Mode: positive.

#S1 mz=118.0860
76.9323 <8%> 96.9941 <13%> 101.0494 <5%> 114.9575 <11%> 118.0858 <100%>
The ion is C5H12NO2+. Observed at 5.2 min.

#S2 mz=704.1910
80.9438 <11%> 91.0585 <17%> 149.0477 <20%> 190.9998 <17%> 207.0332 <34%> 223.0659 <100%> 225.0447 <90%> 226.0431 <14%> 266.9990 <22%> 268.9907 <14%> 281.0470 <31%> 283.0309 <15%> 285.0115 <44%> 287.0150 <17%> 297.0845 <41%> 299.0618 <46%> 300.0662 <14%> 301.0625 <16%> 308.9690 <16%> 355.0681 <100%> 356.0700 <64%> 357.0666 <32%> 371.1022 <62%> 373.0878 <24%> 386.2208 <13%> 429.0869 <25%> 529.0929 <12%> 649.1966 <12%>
Likely siloxane background ion. Observed at 7.0 min.

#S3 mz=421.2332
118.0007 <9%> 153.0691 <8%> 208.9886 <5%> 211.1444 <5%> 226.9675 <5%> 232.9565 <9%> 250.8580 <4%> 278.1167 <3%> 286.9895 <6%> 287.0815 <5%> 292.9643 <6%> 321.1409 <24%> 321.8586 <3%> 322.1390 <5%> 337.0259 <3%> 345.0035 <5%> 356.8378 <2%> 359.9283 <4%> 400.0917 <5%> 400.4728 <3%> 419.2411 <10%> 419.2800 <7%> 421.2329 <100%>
The ion is C18H39NaO7P+. This scan alone may not settle the call. Observed at 4.9 min.

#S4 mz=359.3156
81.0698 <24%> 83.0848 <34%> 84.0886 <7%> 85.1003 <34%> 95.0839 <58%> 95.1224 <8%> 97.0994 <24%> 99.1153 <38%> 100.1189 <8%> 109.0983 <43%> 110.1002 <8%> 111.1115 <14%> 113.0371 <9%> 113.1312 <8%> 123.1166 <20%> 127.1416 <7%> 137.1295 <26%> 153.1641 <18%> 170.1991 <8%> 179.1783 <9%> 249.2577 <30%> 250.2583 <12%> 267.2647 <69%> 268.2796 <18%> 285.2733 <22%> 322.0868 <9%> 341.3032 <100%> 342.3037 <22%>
The ion is C21H43O4+. This scan alone may not settle the call. Some main peaks are unassigned, so the spectrum may be mixed. Observed at 7.0 min.

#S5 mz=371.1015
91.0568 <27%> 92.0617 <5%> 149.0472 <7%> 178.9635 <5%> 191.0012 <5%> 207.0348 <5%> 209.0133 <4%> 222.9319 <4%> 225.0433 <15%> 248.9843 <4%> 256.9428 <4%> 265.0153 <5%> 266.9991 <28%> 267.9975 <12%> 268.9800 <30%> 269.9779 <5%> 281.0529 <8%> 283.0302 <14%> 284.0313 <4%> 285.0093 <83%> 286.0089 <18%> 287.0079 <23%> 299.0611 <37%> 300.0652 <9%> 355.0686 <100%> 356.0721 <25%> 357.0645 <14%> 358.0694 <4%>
Likely siloxane background ion. Observed at 5.9 min.

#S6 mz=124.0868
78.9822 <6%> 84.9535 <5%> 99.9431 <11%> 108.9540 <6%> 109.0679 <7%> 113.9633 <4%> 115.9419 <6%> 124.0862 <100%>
The ion is C6H10N3+. This scan alone may not settle the call. Observed at 5.7 min.

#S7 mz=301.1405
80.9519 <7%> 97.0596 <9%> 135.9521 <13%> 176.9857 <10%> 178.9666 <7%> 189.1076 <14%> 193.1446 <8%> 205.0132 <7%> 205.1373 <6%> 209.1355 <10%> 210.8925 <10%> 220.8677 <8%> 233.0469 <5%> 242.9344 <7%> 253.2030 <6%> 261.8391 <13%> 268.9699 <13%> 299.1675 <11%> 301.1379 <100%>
Ion formula probably C16H22NaO4+. This scan alone may not settle the call. Observed at 5.2 min.

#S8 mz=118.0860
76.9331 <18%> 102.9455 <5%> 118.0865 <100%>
Ion formula probably C5H12NO2+. This scan alone may not settle the call. Observed at 5.8 min.

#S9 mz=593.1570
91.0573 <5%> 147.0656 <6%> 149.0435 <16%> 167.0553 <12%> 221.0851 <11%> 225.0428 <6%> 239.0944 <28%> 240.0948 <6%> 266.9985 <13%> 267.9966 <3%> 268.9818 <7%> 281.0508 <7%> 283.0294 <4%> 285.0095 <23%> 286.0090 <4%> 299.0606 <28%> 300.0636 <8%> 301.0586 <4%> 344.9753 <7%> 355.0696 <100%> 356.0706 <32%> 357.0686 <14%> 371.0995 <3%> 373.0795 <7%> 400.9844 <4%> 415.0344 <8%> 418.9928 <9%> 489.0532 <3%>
Likely siloxane background ion. Observed at 7.4 min.

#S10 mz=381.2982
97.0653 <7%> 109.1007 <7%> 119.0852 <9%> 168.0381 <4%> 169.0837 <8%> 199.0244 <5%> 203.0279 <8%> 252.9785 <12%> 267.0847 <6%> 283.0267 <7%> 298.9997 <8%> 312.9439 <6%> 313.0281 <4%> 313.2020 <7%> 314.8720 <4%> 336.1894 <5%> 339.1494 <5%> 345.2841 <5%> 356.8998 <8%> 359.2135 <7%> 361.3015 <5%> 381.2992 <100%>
The ion is C21H42NaO4+. This ion alone may not settle the call. Observed at 7.0 min.

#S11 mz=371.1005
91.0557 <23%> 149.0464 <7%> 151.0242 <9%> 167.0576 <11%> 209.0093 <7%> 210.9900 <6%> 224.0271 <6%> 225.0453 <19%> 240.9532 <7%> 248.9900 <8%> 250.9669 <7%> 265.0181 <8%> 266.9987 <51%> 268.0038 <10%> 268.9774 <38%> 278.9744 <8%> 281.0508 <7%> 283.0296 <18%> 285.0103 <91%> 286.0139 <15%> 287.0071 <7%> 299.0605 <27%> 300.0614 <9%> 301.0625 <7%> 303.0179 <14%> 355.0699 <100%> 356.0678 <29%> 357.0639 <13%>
Likely siloxane background ion. Observed at 7.3 min.

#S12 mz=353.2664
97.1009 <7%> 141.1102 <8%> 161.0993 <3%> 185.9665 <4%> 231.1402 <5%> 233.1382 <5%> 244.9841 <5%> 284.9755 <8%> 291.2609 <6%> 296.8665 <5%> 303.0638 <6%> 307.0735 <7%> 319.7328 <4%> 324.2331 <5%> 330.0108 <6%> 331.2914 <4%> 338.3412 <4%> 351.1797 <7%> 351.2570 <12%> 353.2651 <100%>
The ion is C19H38NaO4+. This ion alone may not settle the call. Observed at 6.2 min.

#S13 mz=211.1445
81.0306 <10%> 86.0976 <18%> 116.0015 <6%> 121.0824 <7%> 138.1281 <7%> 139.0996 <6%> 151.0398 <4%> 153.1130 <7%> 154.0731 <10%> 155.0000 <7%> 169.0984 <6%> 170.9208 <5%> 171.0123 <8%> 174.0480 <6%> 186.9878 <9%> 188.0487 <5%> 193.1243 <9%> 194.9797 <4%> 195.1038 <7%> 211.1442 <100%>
Ion formula probably C11H19N2O2+. Observed at 6.4 min.

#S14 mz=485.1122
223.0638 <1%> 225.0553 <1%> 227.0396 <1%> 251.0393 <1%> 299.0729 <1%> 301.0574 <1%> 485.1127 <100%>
Ion formula probably C23H21F3N2NaO3S+. This ion alone may not settle the call. Observed at 5.9 min.

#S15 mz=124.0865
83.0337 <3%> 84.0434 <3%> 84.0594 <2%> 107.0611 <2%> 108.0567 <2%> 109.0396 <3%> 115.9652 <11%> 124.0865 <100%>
Likely formula C6H9N3 ([M+H]+, ion C6H10N3+). Observed at 6.9 min.

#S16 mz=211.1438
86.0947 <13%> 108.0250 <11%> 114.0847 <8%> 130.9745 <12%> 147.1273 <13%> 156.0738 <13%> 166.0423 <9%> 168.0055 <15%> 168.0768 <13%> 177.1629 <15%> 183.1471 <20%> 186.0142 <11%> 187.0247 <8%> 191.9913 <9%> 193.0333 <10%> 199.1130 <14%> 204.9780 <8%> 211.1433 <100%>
Likely formula C11H18N2O2 ([M+H]+, ion C11H19N2O2+). Some main peaks are unassigned, so the spectrum may be mixed. Observed at 5.1 min.

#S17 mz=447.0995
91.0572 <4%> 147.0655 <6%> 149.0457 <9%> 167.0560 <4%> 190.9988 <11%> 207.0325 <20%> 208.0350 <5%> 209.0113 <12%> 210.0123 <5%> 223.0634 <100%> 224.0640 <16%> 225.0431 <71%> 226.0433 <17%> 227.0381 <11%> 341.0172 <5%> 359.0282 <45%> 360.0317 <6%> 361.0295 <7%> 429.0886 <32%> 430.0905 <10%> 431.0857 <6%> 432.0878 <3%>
Likely siloxane background ion. Observed at 6.9 min.

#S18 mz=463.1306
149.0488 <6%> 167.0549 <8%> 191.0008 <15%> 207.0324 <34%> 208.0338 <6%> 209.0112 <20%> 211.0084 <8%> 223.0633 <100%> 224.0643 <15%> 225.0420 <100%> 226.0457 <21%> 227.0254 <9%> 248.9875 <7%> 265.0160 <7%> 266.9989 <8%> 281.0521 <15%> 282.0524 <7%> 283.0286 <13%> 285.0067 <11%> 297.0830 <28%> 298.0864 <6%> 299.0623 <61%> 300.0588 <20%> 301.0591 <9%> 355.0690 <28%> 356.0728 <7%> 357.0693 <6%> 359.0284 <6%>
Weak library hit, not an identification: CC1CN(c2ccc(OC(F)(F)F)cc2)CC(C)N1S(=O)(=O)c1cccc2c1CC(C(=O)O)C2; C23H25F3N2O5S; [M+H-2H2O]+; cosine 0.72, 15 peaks. Observed at 5.9 min.

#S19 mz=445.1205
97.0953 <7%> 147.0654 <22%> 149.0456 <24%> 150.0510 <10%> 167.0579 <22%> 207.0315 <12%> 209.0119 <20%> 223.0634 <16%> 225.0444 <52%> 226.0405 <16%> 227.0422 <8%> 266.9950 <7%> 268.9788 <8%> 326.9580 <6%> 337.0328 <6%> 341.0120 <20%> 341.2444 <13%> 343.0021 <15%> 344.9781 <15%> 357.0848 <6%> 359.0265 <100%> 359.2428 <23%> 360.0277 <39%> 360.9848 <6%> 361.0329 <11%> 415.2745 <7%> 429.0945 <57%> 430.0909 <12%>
Likely siloxane background ion. Observed at 6.9 min.

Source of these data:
Mass spectrometer: maXis
Method: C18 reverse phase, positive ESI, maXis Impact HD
Run type: blank
Title: HMP cultures full set
